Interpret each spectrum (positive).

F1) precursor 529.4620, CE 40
(55.055, 5) = C4H7+
(57.071, 96) = C4H9+
(69.071, 5) = C5H9+
(71.086, 28) = C5H11+
(83.087, 5) = C6H11+
(85.102, 11) = C6H13+
(97.102, 7) = C7H13+
(107.050, 5) = C7H7O+
(119.086, 5) = C9H11+
(131.086, 6) = C10H11+
(133.101, 11) = C10H13+
(147.117, 4) = C11H15+
(149.060, 12)
(159.081, 8) = C11H11O+
(159.117, 10) = C12H15+
(161.096, 100) = C11H13O+
(163.113, 6) = C11H15O+
(167.071, 7) = C9H11O3+
(173.134, 5) = C13H17+
(175.112, 9) = C12H15O+
(179.107, 22) = C11H15O2+
(183.117, 11)
(189.128, 6) = C13H17O+
(201.127, 13)
(203.107, 22) = C13H15O2+
(203.144, 9) = C14H19O+
(213.164, 6) = C16H21+
(217.159, 30)
(219.175, 59) = C15H23O+
(231.176, 9) = C16H23O+
(233.190, 6)
(235.169, 58)
(259.170, 30)
(301.798, 4)
(487.451, 25)
(529.462, 85) = C35H61O3+ precursor
Annotation?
Best ion formula, uncertain: C35H61O3+. Elutes at 440 s.
Ranked candidates: CCCCCCCCCCCCCCCCCCOC(=O)CC(O)c1cc(C(C)(C)C)c(O)c(C(C)(C)C)c1 as [M+H-H2O]+: 0.30; CCCCCCCCCCCCCCCCCCOC(=O)C=Cc1cc(C(C)(C)C)c(O)c(C(C)(C)C)c1 as [M+H]+: 0.12; not listed: 0.58

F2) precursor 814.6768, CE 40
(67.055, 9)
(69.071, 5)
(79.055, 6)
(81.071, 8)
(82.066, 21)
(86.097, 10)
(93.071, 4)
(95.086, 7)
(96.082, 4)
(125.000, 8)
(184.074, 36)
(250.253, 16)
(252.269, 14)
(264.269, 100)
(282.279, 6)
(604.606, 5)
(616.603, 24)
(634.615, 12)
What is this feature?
By mass alone: 95.086 C7H11+, 86.097 C5H12N+, 82.066 C5H8N+, 81.071 C6H9+, 79.055 C6H7+, 69.071 C5H9+, 67.055 C5H7+. Elutes at 441 s.

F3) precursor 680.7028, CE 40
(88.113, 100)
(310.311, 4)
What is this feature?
By mass alone: 88.113 C5H14N+. Tentative formulas, best first: C43H90N3O2+, score 0.55. Elutes at 441 s.

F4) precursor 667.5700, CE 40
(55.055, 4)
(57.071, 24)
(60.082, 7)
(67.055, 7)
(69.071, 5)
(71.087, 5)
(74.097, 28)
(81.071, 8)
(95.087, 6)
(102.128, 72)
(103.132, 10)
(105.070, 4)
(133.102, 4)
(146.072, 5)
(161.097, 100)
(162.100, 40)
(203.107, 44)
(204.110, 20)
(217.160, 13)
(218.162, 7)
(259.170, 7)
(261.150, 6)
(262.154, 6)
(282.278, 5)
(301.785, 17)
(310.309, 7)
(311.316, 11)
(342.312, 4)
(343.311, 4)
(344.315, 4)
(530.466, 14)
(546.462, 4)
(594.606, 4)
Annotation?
By mass alone: 146.072 C8H8N3+, 102.128 C6H16N+, 95.087 C7H11+, 81.071 C6H9+, 74.097 C4H12N+. Elutes at 442 s.

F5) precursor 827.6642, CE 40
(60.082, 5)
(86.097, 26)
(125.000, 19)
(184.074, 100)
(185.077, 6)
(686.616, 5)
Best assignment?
By mass alone: 86.097 C5H12N+, 60.082 C3H10N+. The spectrum may be mixed. Elutes at 443 s.

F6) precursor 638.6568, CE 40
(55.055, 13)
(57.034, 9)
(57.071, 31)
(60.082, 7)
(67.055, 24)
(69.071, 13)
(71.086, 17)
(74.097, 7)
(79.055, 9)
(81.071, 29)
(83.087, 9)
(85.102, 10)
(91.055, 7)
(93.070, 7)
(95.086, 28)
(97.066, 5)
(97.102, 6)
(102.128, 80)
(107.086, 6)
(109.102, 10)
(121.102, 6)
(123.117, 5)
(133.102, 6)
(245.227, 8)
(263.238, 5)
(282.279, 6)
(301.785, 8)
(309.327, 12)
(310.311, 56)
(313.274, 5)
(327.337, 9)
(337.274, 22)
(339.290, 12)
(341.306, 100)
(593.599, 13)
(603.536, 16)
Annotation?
By mass alone: 133.102 C10H13+, 121.102 C9H13+, 109.102 C8H13+, 107.086 C8H11+, 102.128 C6H16N+, 97.102 C7H13+, 95.086 C7H11+, 93.070 C7H9+, 91.055 C7H7+, 85.102 C6H13+, 83.087 C6H11+, 81.071 C6H9+, 79.055 C6H7+, 74.097 C4H12N+, 71.086 C5H11+, 69.071 C5H9+, 67.055 C5H7+, 60.082 C3H10N+, 57.071 C4H9+. The spectrum may be mixed. Elutes at 444 s.

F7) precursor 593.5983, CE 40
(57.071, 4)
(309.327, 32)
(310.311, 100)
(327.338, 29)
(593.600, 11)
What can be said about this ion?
Ion formula C38H77N2O2+; adduct and structure open. Elutes at 445 s.

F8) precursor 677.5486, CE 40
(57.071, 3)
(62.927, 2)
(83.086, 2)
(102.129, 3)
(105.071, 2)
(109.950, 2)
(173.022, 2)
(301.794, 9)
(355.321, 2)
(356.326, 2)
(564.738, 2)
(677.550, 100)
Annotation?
Best ion formula, uncertain: C43H74NaO4+. Another ion of the same compound would help confirm this. Elutes at 445 s.

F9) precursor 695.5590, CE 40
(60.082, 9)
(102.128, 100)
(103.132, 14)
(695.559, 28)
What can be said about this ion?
Ion formula C43H76NaO5+; adduct and structure open. Another ion of the same compound would help confirm this. Some main peaks are unassigned, so the spectrum may be mixed. The spectrum may be mixed. Elutes at 445 s.

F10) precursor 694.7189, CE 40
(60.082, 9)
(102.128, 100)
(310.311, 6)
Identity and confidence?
By mass alone: 102.128 C6H16N+, 60.082 C3H10N+. Tentative formulas, best first: C44H92N3O2+, score 0.42. Elutes at 445 s.

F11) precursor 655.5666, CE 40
(55.055, 17) = C4H7+
(57.034, 25) = C3H5O+
(57.071, 68) = C4H9+
(67.055, 49) = C5H7+
(69.071, 21) = C5H9+
(71.086, 44) = C5H11+
(75.045, 29) = C3H7O2+
(79.055, 36) = C6H7+
(81.071, 42) = C6H9+
(85.102, 25) = C6H13+
(91.055, 52) = C7H7+
(93.071, 35) = C7H9+
(95.086, 32) = C7H11+
(105.071, 34) = C8H9+
(107.086, 25) = C8H11+
(117.071, 31) = C9H9+
(119.086, 28) = C9H11+
(121.102, 24) = C9H13+
(129.070, 24) = C10H9+
(131.086, 50) = C10H11+
(133.102, 23) = C10H13+
(143.086, 25) = C11H11+
(145.101, 33) = C11H13+
(157.101, 24) = C12H13+
(159.117, 20) = C12H15+
(169.102, 21) = C13H13+
(171.117, 31) = C13H15+
(185.133, 16) = C14H17+
(211.149, 17) = C16H19+
(213.164, 16)
(227.180, 19) = C17H23+
(269.226, 20)
(293.227, 54)
(311.237, 100)
(385.275, 23)
(655.564, 48) = C43H75O4+ precursor
What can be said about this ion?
Best ion formula, uncertain: C43H75O4+. Likely class: Glycerolipids. Elutes at 445 s.

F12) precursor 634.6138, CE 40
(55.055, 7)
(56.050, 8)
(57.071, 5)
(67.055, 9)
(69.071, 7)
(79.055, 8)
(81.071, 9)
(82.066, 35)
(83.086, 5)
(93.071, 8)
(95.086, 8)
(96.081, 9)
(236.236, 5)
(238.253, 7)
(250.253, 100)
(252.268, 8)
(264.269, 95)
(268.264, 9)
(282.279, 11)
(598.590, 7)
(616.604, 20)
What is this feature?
Ion formula C41H80NO3+; adduct and structure open. Elutes at 446 s.

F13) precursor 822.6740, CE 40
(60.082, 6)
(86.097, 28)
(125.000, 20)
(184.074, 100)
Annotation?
By mass alone: 86.097 C5H12N+, 60.082 C3H10N+. Elutes at 446 s.

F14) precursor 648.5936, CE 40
(55.055, 61) = C4H7+
(56.051, 18)
(57.034, 45) = C3H5O+
(57.071, 91) = C4H9+
(60.045, 71)
(67.055, 100) = C5H7+
(69.071, 53) = C5H9+
(71.086, 60) = C5H11+
(79.055, 69) = C6H7+
(81.071, 83) = C6H9+
(82.066, 26)
(83.087, 35) = C6H11+
(85.102, 32) = C6H13+
(88.113, 26)
(91.055, 68) = C7H7+
(93.071, 58) = C7H9+
(95.086, 90) = C7H11+
(105.070, 53) = C8H9+
(107.086, 34) = C8H11+
(109.102, 31) = C8H13+
(119.086, 44) = C9H11+
(121.102, 35) = C9H13+
(131.086, 18) = C10H11+
(133.102, 35) = C10H13+
(135.117, 18) = C10H15+
(145.102, 22) = C11H13+
(171.117, 17)
(264.268, 70)
(265.272, 82)
(266.280, 32)
(280.265, 23) = C18H34NO+
(282.280, 18) = C18H36NO+
(297.259, 36) = C22H33+
(315.269, 45) = C22H35O+
(389.305, 85)
(630.618, 58)
Best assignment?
Best ion formula, uncertain: C41H78NO4+. Elutes at 447 s.

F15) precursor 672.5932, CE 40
(55.055, 31) = C4H7+
(57.034, 62) = C3H5O+
(57.071, 96) = C4H9+
(67.055, 84) = C5H7+
(69.071, 32) = C5H9+
(71.086, 72) = C5H11+
(75.045, 53) = C3H7O2+
(79.055, 81) = C6H7+
(81.071, 72) = C6H9+
(85.102, 38) = C6H13+
(91.055, 100) = C7H7+
(93.071, 56) = C7H9+
(95.086, 47) = C7H11+
(105.071, 68) = C8H9+
(107.086, 35) = C8H11+
(117.070, 46) = C9H9+
(119.086, 45) = C9H11+
(121.102, 31) = C9H13+
(129.071, 45) = C10H9+
(131.086, 56) = C10H11+
(133.101, 32) = C10H13+
(143.087, 28) = C11H11+
(145.102, 44) = C11H13+
(147.118, 21) = C11H15+
(157.102, 32) = C12H13+
(159.118, 27) = C12H15+
(169.102, 22) = C13H13+
(171.117, 33) = C13H15+
(173.134, 22) = C13H17+
(181.101, 20) = C14H13+
(185.133, 25) = C14H17+
(262.253, 54)
(293.227, 55) = C22H29+
(301.803, 25)
(311.237, 55)
(385.273, 54)
What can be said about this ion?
Best ion formula, uncertain: C43H78NO4+. Elutes at 448 s.

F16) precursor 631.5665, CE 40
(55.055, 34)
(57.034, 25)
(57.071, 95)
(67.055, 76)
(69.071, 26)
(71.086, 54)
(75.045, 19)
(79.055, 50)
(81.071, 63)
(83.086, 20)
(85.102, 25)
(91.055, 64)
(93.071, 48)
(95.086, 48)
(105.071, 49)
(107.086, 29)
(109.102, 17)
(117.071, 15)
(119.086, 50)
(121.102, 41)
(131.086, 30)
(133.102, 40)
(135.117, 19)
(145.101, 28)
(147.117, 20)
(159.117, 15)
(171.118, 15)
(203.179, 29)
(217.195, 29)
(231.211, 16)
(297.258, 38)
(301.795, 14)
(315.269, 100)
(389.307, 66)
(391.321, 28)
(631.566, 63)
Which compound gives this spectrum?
By mass alone: 171.118 C13H15+, 147.117 C11H15+, 135.117 C10H15+, 133.102 C10H13+, 131.086 C10H11+, 121.102 C9H13+, 119.086 C9H11+, 117.071 C9H9+, 109.102 C8H13+, 107.086 C8H11+, 105.071 C8H9+, 95.086 C7H11+, 93.071 C7H9+, 91.055 C7H7+, 85.102 C6H13+, 83.086 C6H11+, 81.071 C6H9+, 79.055 C6H7+, 75.045 C3H7O2+, 71.086 C5H11+, 69.071 C5H9+, 67.055 C5H7+, 57.071 C4H9+, 57.034 C3H5O+, 55.055 C4H7+. Commonly read as 91.055 (benzyl or tropylium), though other structures fit. Elutes at 449 s.

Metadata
Species: Homo sapiens
MS platform: Thermo Q Exactive HF hybrid Orbitrap
Time: 4 days
Material: A549 cells
Strain: A549
Treatment: mock infection (DMEM only)
Dataset: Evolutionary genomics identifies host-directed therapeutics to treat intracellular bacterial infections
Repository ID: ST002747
